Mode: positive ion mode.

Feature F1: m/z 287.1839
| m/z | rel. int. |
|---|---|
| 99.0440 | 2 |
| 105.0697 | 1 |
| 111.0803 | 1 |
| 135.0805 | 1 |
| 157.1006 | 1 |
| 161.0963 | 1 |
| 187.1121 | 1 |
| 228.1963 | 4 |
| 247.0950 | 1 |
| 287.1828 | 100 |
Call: By mass alone: 157.1006 C12H13+, 105.0697 C8H9+. RT 5.8 min.

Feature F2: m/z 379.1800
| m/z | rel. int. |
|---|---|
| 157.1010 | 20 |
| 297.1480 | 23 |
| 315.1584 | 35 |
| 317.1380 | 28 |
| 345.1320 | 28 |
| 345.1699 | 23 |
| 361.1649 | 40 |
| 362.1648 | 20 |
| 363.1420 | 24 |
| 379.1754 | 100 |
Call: Probably not a sample metabolite as such: calcium adduct ion, CaC16H34NO4Cl+. Confidence 0.66. RT 5.8 min.

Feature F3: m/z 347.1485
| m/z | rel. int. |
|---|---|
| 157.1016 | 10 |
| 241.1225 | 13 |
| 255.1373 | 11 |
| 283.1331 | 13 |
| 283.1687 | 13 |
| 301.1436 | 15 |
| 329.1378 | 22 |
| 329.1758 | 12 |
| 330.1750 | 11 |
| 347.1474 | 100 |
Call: Probably not a sample metabolite as such: calcium adduct ion, CaC16H28O4Na+. Confidence 0.54. RT 5.8 min.

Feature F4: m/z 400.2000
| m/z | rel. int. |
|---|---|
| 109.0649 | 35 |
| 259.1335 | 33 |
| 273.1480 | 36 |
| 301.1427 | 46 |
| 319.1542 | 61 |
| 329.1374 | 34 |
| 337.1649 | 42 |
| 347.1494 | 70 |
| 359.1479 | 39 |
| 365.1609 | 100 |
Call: No confident match or formula. RT 5.8 min.

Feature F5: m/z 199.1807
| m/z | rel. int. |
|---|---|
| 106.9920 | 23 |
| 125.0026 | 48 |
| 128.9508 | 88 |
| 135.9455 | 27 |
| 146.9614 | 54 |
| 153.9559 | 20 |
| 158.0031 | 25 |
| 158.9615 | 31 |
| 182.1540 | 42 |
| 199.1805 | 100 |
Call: Ion formula probably C11H23N2O+. The call may need more than this one scan. Much of the strong signal is not assigned to this ion. RT 5.8 min.

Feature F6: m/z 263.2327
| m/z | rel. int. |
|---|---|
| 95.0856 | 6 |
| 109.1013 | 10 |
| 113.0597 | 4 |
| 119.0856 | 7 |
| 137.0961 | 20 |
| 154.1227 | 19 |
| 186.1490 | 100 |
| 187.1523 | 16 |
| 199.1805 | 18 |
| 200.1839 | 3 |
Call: No annotation. RT 5.8 min.

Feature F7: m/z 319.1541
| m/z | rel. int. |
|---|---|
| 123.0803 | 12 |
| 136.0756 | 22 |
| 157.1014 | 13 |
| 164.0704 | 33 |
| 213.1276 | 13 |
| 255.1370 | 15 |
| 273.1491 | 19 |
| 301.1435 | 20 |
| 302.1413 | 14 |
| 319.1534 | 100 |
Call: Ion formula C18H23O5+; adduct and structure open. May be an in-source fragment. Confidence 0.94. RT 5.8 min.
Fragment ions: 319.1534 precursor; 301.1435 C18H21O4+; 273.1491 C17H21O3+; 255.1370 C17H19O2+; 213.1276 C15H17O+; 157.1014 C12H13+; 123.0803 C8H11O+

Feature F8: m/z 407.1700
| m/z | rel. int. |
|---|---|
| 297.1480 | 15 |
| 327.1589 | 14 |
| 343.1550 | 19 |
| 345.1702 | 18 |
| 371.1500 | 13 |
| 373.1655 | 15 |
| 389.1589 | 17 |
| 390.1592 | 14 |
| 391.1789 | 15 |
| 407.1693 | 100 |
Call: Ion C21H27O8+, likely [M+H]+ of C21H26O8; structure open. A better scan would help confirm this. Confidence 0.80. RT 5.8 min.
Fragment ions: 407.1693 precursor; 389.1589 C21H25O7+; 371.1500 C21H23O6+; 345.1702 C20H25O5+; 343.1550 C20H23O5+; 327.1589 C20H23O4+; 297.1480 C19H21O3+

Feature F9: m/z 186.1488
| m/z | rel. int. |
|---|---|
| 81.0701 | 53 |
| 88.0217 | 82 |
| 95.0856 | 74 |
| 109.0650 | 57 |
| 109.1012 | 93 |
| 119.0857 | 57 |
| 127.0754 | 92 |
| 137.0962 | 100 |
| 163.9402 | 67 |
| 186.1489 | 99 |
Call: Ion C10H20NO2+, likely [M+H]+ of C10H19NO2; structure open. Confidence 0.90. RT 5.9 min.
Structure candidates for C10H19NO2 [M+H]+, most likely first: methyl 2-[1-(aminomethyl)cyclohexyl]acetate, COC(=O)CC1(CN)CCCCC1: 47%; something else: 53%
Fragment ions: 186.1489 precursor; 137.0962 C9H13O+; 127.0754 C7H11O2+; 119.0857 C9H11+; 109.1012 C8H13+; 109.0650 C7H9O+; 95.0856 C7H11+; 81.0701 C6H9+

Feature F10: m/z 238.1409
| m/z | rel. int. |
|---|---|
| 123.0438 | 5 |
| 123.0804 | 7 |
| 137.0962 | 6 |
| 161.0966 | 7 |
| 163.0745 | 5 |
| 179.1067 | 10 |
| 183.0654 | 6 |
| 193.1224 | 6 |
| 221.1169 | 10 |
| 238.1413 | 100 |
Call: Ion C11H21NNaO3+, likely [M+Na]+ of C11H21NO3; structure open. A better scan would help confirm this. Confidence 0.73. RT 5.9 min.
Fragment ions: 238.1413 precursor; 179.1067 C11H15O2+; 161.0966 C11H13O+; 137.0962 C9H13O+; 123.0804 C8H11O+; 123.0438 C7H7O2+

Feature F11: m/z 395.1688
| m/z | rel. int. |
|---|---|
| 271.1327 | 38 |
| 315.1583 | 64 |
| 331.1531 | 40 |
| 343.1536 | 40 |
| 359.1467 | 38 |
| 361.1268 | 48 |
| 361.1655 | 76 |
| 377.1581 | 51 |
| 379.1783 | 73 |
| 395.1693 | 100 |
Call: Ion C20H27O8+, likely [M+H]+ of C20H26O8; structure open. Confidence 0.85. RT 5.9 min.
Fragment ions: 395.1693 precursor; 377.1581 C20H25O7+; 361.1268 C19H21O7+; 359.1467 C20H23O6+; 331.1531 C19H23O5+; 315.1583 C19H23O4+; 271.1327 C17H19O3+

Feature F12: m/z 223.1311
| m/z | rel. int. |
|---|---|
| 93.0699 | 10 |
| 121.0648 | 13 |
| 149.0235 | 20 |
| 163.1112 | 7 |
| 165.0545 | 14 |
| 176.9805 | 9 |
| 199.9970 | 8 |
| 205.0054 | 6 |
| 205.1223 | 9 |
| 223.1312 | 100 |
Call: Ion C13H19O3+, likely [M+H]+ of C13H18O3; structure open. Confidence 0.83. RT 5.9 min.
Fragment ions: 223.1312 precursor; 205.1223 C13H17O2+; 165.0545 C9H9O3+; 163.1112 C11H15O+; 121.0648 C8H9O+; 93.0699 C7H9+

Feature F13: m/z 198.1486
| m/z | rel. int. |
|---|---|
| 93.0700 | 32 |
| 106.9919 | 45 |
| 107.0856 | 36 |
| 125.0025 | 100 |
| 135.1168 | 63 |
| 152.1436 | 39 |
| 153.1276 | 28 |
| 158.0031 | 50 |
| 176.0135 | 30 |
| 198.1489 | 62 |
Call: Ion formula probably C11H20NO2+. Confidence 0.72. RT 5.9 min.
Fragment ions: 198.1489 precursor; 153.1276 C10H17O+; 152.1436 C10H18N+; 135.1168 C10H15+; 107.0856 C8H11+; 93.0700 C7H9+

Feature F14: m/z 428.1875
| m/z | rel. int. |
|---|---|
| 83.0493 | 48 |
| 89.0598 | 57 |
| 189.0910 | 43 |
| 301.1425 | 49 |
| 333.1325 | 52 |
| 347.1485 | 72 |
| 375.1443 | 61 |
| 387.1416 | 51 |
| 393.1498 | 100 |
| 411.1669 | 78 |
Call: Precursor loses H2O + NH3 to 393.1498. By mass alone: 89.0598 C4H9O2+. Possible markers: 89.0598 (polyethylene glycol unit). RT 5.9 min.

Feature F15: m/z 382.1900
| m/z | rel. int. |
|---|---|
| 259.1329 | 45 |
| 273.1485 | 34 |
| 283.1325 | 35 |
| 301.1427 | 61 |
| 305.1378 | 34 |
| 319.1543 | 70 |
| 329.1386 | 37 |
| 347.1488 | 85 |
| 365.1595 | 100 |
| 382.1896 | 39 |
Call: Probably not a sample metabolite as such: calcium adduct ion, CaC18H32NO5+. Confidence 0.68. RT 5.9 min.

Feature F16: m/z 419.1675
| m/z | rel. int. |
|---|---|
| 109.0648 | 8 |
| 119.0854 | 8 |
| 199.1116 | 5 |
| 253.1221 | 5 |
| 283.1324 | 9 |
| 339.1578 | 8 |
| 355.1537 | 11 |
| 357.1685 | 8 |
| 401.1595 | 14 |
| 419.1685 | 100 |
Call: Ion formula probably C22H27O8+. A better scan would help confirm this. Confidence 0.76. RT 5.9 min.
Fragment ions: 419.1685 precursor; 401.1595 C22H25O7+; 357.1685 C21H25O5+; 355.1537 C21H23O5+; 339.1578 C21H23O4+; 283.1324 C18H19O3+; 253.1221 C17H17O2+; 199.1116 C14H15O+; 119.0854 C9H11+; 109.0648 C7H9O+

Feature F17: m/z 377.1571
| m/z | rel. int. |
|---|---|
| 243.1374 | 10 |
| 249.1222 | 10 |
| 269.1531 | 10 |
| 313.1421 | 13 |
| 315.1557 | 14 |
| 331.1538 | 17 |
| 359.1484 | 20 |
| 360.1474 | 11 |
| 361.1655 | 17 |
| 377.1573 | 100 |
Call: Likely metal adduct ion. Confidence 0.53. RT 5.9 min.

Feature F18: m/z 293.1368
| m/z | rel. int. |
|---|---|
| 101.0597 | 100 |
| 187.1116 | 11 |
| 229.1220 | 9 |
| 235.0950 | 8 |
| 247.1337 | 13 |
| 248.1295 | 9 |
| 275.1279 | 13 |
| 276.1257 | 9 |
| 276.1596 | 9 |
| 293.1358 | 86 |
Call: Precursor loses H2O to 275.1279. Tentative formulas, best first: C16H21O5+ 0.81. The first would be C16H20O5 as [M+H]+. Under C16H21O5+: fragment formulas: 275.1279 C16H19O4+, 247.1337 C15H19O3+, 235.0950 C13H15O4+, 229.1220 C15H17O2+, 187.1116 C13H15O+, 101.0597 C5H9O2+. RT 5.9 min.

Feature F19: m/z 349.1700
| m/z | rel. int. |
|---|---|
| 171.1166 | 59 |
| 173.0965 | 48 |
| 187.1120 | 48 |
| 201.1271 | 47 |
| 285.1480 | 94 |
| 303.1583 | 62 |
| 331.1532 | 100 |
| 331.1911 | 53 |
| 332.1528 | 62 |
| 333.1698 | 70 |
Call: By mass alone: 171.1166 C13H15+. RT 6.0 min.

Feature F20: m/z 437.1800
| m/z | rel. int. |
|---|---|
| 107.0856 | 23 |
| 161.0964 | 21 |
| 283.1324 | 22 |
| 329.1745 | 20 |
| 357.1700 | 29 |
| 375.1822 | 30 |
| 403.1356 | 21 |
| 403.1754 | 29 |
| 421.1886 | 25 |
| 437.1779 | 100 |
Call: Ion formula probably C22H29O9+. Confidence 0.80. RT 6.0 min.
Fragment ions: 437.1779 precursor; 375.1822 C21H27O6+; 357.1700 C21H25O5+; 329.1745 C20H25O4+; 283.1324 C18H19O3+; 161.0964 C11H13O+; 107.0856 C8H11+

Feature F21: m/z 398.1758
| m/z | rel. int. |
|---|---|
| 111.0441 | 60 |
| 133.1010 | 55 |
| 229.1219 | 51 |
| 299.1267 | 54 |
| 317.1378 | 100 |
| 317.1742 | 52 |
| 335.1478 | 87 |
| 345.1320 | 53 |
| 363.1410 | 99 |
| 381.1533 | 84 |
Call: Precursor loses H2O + NH3 to 363.1410. By mass alone: 133.1010 C10H13+. RT 6.0 min.

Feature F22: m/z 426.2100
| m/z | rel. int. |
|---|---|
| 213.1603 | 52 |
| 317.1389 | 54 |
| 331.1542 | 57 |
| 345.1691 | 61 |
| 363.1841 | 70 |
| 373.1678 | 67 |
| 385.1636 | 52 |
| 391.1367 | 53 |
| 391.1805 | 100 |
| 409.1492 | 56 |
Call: Ion C21H32NO8+, likely [M+NH4]+ of C21H28O8; structure open. A better scan would help confirm this. Confidence 0.82. RT 6.0 min.
Fragment ions: 345.1691 C20H25O5+; 331.1542 C19H23O5+; 317.1389 C18H21O5+

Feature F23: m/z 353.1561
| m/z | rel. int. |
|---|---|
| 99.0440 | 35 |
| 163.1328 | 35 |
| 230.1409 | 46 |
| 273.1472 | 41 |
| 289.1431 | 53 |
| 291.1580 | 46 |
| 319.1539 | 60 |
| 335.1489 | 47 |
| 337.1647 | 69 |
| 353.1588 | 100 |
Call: Ion formula probably C16H26NaO7+. Another ion of the same compound would help confirm this. Confidence 0.61. RT 6.0 min.
Fragment ions: 353.1588 precursor; 335.1489 C16H24NaO6+; 291.1580 C15H24NaO4+; 289.1431 C15H22NaO4+; 273.1472 C15H22NaO3+; 163.1328 C8H19O3+; 99.0440 C5H7O2+

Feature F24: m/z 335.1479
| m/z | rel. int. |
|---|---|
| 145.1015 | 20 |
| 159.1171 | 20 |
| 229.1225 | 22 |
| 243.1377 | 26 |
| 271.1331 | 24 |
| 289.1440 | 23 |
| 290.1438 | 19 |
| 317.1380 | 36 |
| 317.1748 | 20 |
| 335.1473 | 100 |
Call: Ion C18H23O6+, likely [M+H]+ of C18H22O6; structure open. Confidence 0.72. RT 6.1 min.
Fragment ions: 335.1473 precursor; 317.1380 C18H21O5+; 289.1440 C17H21O4+; 271.1331 C17H19O3+; 243.1377 C16H19O2+; 229.1225 C15H17O2+; 159.1171 C12H15+; 145.1015 C11H13+

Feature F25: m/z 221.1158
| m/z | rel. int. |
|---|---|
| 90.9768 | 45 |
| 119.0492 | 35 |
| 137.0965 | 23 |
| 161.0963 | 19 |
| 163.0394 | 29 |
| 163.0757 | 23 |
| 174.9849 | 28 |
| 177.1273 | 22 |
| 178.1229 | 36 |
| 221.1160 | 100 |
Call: Ion formula probably C13H17O3+. A better scan would help confirm this. Confidence 0.82. RT 6.1 min.
Fragment ions: 221.1160 precursor; 177.1273 C12H17O+; 163.0757 C10H11O2+; 163.0394 C9H7O3+; 161.0963 C11H13O+; 137.0965 C9H13O+; 119.0492 C8H7O+

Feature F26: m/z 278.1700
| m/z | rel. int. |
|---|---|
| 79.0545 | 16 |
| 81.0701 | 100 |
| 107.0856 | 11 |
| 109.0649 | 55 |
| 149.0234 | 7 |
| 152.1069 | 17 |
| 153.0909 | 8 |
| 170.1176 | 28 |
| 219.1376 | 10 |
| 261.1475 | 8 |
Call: Tentative formulas, best first: C11H24N3O5+ 0.88. The first would be C11H23N3O5 as [M+H]+. Under C11H24N3O5+: fragment formulas: 170.1176 C9H16NO2+, 153.0909 C9H13O2+, 152.1069 C9H14NO+, 149.0234 C8H5O3+, 109.0649 C7H9O+, 107.0856 C8H11+, 81.0701 C6H9+, 79.0545 C6H7+. RT 6.1 min.

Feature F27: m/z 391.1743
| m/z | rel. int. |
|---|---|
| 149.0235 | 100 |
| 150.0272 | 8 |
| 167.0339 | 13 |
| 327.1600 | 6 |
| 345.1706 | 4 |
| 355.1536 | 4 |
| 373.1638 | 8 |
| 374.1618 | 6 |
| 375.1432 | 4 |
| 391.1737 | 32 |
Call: Ion C21H27O7+, likely [M+H]+ of C21H26O7; structure open. Confidence 0.79. RT 6.1 min.
Fragment ions: 391.1737 precursor; 375.1432 C20H23O7+; 373.1638 C21H25O6+; 355.1536 C21H23O5+; 345.1706 C20H25O5+; 327.1600 C20H23O4+; 167.0339 C8H7O4+; 149.0235 C8H5O3+

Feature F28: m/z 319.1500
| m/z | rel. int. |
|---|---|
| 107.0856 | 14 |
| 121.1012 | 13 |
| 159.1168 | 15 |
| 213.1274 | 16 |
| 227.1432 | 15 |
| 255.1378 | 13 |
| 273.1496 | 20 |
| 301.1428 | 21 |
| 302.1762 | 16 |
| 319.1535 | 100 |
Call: By mass alone: 159.1168 C12H15+, 121.1012 C9H13+, 107.0856 C8H11+. RT 6.2 min.

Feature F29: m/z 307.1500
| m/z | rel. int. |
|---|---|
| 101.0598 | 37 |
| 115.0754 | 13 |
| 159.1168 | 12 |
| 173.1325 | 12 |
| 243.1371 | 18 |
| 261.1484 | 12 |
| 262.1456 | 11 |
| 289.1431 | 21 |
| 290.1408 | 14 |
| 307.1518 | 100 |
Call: Ion formula probably C15H24NaO5+. Confidence 0.66. RT 6.2 min.
Fragment ions: 307.1518 precursor; 289.1431 C15H22NaO4+; 243.1371 C14H20NaO2+; 173.1325 C13H17+; 159.1168 C12H15+; 115.0754 C6H11O2+; 101.0598 C5H9O2+

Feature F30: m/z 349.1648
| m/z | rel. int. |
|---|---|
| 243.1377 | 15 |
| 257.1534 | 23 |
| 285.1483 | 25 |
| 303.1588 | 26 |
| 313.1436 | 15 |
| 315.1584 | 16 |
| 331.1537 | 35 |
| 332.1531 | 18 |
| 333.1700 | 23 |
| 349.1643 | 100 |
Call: Ion C19H25O6+, likely [M+H]+ of C19H24O6; structure open. Confidence 0.84. RT 6.2 min.
Fragment ions: 349.1643 precursor; 331.1537 C19H23O5+; 313.1436 C19H21O4+; 303.1588 C18H23O4+; 285.1483 C18H21O3+; 257.1534 C17H21O2+; 243.1377 C16H19O2+

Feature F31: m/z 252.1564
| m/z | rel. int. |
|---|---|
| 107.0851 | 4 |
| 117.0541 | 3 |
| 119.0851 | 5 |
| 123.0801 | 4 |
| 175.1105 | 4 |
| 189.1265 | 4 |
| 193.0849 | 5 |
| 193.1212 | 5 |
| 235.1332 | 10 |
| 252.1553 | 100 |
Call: Ion formula C12H23NNaO3+; adduct and structure open. Another ion of the same compound would help confirm this. Confidence 0.92. RT 6.2 min.
Fragment ions: 252.1553 precursor; 193.0849 C9H14NaO3+; 175.1105 C10H16NaO+; 123.0801 C8H11O+; 119.0851 C9H11+; 117.0541 C5H9O3+; 107.0851 C8H11+

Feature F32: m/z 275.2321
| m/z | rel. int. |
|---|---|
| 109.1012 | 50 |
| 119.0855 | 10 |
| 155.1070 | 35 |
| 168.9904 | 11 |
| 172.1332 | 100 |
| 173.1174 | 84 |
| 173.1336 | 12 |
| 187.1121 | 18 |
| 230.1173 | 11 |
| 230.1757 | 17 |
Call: Precursor loses C2H7N to 230.1757. Tentative formulas, best first: C14H31N2O3+ 0.17. RT 6.2 min.

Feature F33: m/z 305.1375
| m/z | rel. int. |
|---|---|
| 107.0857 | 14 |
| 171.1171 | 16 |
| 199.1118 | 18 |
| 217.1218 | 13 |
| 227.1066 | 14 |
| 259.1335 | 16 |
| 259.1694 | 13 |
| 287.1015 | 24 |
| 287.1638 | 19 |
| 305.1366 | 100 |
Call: Ion formula probably C17H21O5+. Confidence 0.79. RT 6.2 min.
Fragment ions: 305.1366 precursor; 259.1335 C16H19O3+; 227.1066 C15H15O2+; 217.1218 C14H17O2+; 199.1118 C14H15O+; 171.1171 C13H15+; 107.0857 C8H11+

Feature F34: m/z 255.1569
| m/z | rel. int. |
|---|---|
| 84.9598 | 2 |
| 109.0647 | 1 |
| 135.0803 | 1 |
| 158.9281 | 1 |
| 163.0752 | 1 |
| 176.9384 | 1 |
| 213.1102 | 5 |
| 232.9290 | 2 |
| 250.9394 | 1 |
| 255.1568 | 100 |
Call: Precursor loses C3H6 to 213.1102. RT 6.2 min.

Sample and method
Source given for the study: environmental samples
Instrument: Q Exactive
Preparation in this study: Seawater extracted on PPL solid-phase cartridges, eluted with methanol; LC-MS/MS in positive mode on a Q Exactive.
Material: seawater dissolved organic matter
Method: positive mode
Extract: PPL solid-phase extraction
Study: Marine DOM Hawaii K-Bay Survey
